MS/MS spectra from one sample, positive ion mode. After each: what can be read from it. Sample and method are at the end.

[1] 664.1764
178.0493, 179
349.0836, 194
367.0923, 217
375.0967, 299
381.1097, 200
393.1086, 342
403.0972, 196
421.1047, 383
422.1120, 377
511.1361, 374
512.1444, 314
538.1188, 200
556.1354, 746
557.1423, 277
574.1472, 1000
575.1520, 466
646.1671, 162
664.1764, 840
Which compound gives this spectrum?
Ranked ion formulas (unconfirmed): C26H34NO19+, score 0.42. Mass differences fit H2O to 646.1671. RT = 3.8 min

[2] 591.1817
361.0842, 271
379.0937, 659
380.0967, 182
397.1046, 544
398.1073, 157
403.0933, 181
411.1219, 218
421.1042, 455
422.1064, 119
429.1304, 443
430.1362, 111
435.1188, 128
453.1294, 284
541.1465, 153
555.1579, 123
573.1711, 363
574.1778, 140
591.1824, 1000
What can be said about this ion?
Ranked ion formulas (unconfirmed): C31H31N2O8S+, score 0.14; C34H27N2O8+, score 0.08. Mass differences fit H2O to 573.1711, C6H10O5 to 429.1304, C6H12O6 to 411.1219. RT = 2.9 min

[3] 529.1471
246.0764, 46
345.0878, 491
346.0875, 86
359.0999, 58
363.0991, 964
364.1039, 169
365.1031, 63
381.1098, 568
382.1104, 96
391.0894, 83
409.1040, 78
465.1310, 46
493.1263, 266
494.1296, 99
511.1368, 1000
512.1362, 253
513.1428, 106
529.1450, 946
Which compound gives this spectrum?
Ranked ion formulas (unconfirmed): C25H25N2O11+, score 0.40. Mass differences fit H2O to 511.1368, 2 H2O to 493.1263. RT = 2.9 min

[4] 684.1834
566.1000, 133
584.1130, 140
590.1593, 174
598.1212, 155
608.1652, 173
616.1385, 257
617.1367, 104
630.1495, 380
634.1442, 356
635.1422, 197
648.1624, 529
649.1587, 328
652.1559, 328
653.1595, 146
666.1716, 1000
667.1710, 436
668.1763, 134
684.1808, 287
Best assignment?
Mass differences fit H2O to 666.1716, CH4O to 652.1559, 2 H2O to 648.1624. RT = 3.3 min

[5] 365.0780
285.0662, 68 = C16H10N2NaO2+ loss of CH4O4
329.0565, 1000
330.0600, 174
333.0902, 189
347.0675, 464 = C17H12N2NaO5+ loss of H2O
348.0712, 94
351.0992, 80
What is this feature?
C17H14N2NaO6+; most likely C17H14N2O6 as [M+Na]+. No structure assigned. This ion alone may not settle the call. RT = 3.3 min

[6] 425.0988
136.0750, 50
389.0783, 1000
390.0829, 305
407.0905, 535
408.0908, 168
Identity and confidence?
Ranked ion formulas (unconfirmed): C19H18N2NaO8+, score 0.11. Mass differences fit H2O to 407.0905, 2 H2O to 389.0783. RT = 2.8 min

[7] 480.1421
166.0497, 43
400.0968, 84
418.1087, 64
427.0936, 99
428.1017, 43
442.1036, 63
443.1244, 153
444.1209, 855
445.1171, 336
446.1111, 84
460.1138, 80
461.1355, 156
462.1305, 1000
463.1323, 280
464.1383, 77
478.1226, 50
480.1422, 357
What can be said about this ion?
Ranked ion formulas (unconfirmed): C22H24F2N3O5S+, score 0.21. Mass differences fit H2O to 462.1305, 2 H2O to 444.1209. RT = 3.5 min

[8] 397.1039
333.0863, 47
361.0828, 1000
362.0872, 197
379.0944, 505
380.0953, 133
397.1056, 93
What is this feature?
Mass differences fit H2O to 379.0944, 2 H2O to 361.0828. RT = 3.0 min

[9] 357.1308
126.0563, 245 = C6H8NO2+
138.0554, 817 = C7H8NO2+
144.0663, 397 = C6H10NO3+
172.0406, 107 = C10H6NO2+
174.0577, 236 = C10H8NO2+
178.0533, 179
188.0347, 265 = C10H6NO3+
202.0510, 1000
203.0535, 116
206.0452, 303 = C10H8NO4+
214.0521, 113 = C12H8NO3+
220.0616, 456 = C11H10NO4+
226.0507, 178 = C13H8NO3+
244.0607, 201 = C13H10NO4+
256.0842, 110 = C11H14NO6+
262.0745, 340 = C13H12NO5+ loss of C2H9NO3
280.0822, 252 = C13H14NO6+ loss of C2H7NO2
339.1207, 145 = C15H19N2O7+ loss of H2O
Best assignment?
The ion is C15H21N2O8+. This ion alone may not settle the call. RT = 0.4 min

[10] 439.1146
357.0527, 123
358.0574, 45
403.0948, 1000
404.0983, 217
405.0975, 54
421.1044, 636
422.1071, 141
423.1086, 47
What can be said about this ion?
Ranked ion formulas (unconfirmed): C17H19N4O10+, score 0.08. Mass differences fit H2O to 421.1044, 2 H2O to 403.0948. RT = 3.1 min

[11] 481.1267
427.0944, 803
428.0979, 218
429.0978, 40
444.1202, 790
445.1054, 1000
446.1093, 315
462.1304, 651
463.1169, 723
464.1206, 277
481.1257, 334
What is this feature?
Mass differences fit H2O to 463.1169, 2 H2O to 445.1054, 3 H2O to 427.0944. RT = 3.5 min

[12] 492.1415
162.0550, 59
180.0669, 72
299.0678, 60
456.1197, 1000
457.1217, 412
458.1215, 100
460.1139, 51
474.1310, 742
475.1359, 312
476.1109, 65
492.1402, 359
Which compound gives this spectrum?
Mass differences fit H2O to 474.1310, 2 H2O to 456.1197. RT = 3.3 min

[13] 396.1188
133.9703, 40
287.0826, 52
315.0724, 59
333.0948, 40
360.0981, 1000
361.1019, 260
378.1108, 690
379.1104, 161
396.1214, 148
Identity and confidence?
Ranked ion formulas (unconfirmed): C18H17F3N3O4+, score 0.46. Mass differences fit H2O to 378.1108, 2 H2O to 360.0981. RT = 3.9 min

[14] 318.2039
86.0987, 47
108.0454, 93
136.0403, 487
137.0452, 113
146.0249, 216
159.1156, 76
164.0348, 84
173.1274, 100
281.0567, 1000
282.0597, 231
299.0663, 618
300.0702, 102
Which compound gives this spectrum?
Best ion formula, uncertain: C14H28N3O5+. The call may need more than this one scan. Some main peaks are unassigned, so the spectrum may be mixed. RT = 2.4 min

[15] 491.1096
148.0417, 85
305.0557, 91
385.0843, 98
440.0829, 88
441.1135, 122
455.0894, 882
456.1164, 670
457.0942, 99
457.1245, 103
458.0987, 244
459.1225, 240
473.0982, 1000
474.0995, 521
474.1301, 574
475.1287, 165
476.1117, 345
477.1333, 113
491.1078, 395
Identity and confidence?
Ranked ion formulas (unconfirmed): C20H22F3N2O7S+, score 0.08. Mass differences fit H2O to 473.0982, H2S to 457.1245, 2 H2O to 455.0894. RT = 3.6 min

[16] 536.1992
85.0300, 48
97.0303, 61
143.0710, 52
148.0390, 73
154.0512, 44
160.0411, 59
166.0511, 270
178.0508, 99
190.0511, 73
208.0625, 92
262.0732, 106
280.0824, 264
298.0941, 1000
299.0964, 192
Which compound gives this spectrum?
Ranked ion formulas (unconfirmed): C26H34NO9S+, score 0.14. Small ions: 97.0303 C5H5O2+. RT = 0.6 min

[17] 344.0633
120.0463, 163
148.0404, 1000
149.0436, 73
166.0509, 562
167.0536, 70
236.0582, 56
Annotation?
Ranked ion formulas (unconfirmed): C14H18NO5S2+, score 0.09. RT = 0.6 min

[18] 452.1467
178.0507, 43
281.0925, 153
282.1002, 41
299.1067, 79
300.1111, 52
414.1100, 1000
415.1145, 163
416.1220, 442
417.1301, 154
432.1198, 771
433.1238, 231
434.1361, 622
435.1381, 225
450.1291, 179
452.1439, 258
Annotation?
Ranked ion formulas (unconfirmed): C24H20F2N3O4+, score 0.25; C21H23N3NaO7+, score 0.09. Mass differences fit H2O to 434.1361. RT = 3.3 min

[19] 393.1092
180.1030, 90
329.0911, 40
357.0886, 1000 = C21H13N2O4+ loss of 2 H2O
358.0929, 217
359.0982, 54
375.0983, 471 = C21H15N2O5+ loss of H2O
376.0994, 101
Best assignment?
Best ion formula, uncertain: C21H17N2O6+. RT = 3.7 min.
Candidates for C21H16N2O6 [M+H]+, with the chance of each: O=C(O)c1cc(Nc2ccccc2C(=O)O)cc(Nc2ccccc2C(=O)O)c1 (in silico) (5%); 2-anilino-5-(4-carboxyanilino)terephthalic acid, O=C(O)c1ccc(Nc2cc(C(=O)O)c(Nc3ccccc3)cc2C(=O)O)cc1 (4%); 2,6-bis(2-carboxyanilino)benzoic acid, O=C(O)c1ccccc1Nc1cccc(Nc2ccccc2C(=O)O)c1C(=O)O (3%); other (88%)

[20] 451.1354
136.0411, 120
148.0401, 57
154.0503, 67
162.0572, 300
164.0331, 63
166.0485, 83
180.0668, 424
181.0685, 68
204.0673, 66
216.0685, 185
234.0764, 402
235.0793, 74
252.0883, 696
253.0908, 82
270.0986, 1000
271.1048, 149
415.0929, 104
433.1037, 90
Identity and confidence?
Ranked ion formulas (unconfirmed): C20H23N2O10+, score 0.19. RT = 2.9 min

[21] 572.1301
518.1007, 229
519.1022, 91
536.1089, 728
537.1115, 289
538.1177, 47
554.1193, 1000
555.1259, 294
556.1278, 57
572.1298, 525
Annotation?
Ranked ion formulas (unconfirmed): C27H28NO9P2+, score 0.78; C27H21F3N3O8+, score 0.20. Top candidate: [M+H]+ of C27H27NO9P2. Assuming C27H28NO9P2+: fragments: 554.1193 C27H26NO8P2+, 536.1089 C27H24NO7P2+. Mass differences fit H2O to 554.1193, 2 H2O to 536.1089, 3 H2O to 518.1007. RT = 3.9 min

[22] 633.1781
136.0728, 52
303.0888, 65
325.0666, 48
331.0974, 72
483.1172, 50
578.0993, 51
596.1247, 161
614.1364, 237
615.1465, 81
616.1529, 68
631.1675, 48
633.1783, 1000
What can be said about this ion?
The ion is C28H34NaO15+. This scan alone may not settle the call. RT = 3.6 min

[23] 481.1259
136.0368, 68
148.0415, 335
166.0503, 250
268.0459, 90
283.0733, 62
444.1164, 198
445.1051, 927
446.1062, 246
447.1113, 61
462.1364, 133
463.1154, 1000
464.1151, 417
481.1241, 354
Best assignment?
Mass differences fit H2O to 463.1154, 2 H2O to 445.1051. RT = 2.9 min

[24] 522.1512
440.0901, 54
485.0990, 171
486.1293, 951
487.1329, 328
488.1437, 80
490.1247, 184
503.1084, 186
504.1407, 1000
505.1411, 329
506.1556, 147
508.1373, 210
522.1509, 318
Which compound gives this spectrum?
Mass differences fit H2O to 504.1407, CH4O to 490.1247, 2 H2O to 486.1293. RT = 3.3 min

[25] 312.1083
106.0668, 56 = C7H8N+
134.0609, 107 = C8H8NO+
135.0326, 64
153.0443, 48
162.0560, 1000 = C9H8NO2+
163.0594, 91
180.0671, 501 = C9H10NO3+
181.0700, 68
Which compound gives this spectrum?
C14H18NO7+; most likely C14H17NO7 as [M+H]+. No structure assigned. RT = 3.6 min

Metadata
Organism: Homo sapiens
Instrument: impact
Treatment: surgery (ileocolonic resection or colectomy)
Material: feces
Clinical group: ulcerative colitis
Title: SEED Grants - IBD Fecal
